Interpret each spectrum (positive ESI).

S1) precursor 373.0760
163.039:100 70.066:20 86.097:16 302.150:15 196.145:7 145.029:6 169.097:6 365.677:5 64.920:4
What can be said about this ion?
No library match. Formula candidates: C12H19N2NaO8P+, score 0.12; C17H14FN4O3S+, score 0.09. Small ions: 86.097 C5H12N+, 70.066 C4H8N+. Observed at 412 s.

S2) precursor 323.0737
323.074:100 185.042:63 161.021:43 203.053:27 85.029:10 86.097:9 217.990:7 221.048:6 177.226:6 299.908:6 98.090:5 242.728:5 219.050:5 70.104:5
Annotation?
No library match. No formula scored well. Mass differences fit C6H10O5 to 161.021. Small ions: 86.097 C5H12N+, 85.029 C4H5O2+. Observed at 412 s.

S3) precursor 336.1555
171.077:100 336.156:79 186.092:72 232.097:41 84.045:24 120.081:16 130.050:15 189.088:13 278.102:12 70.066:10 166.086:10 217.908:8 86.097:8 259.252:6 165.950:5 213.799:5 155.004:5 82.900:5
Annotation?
Tentative composition C16H22N3O5+. The call may need more than this one scan. Estimated probability 0.63. Observed at 422 s.
Peaks: 336.156 C16H22N3O5+ precursor | 232.097 C13H14NO3+ | 189.088 C7H13N2O4+ | 186.092 C12H12NO+ | 171.077 C7H11N2O3+ | 166.086 C9H12NO2+ | 130.050 C5H8NO3+ | 120.081 C8H10N+ | 86.097 C5H12N+ | 84.045 C4H6NO+ | 70.066 C4H8N+

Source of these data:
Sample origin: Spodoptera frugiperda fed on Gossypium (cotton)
Mass spectrometer: Q Exactive
Preparation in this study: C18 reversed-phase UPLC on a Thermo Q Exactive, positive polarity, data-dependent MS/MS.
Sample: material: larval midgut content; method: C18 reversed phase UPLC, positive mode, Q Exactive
Study: Massive Cotton pos gutcontent faeces
Repository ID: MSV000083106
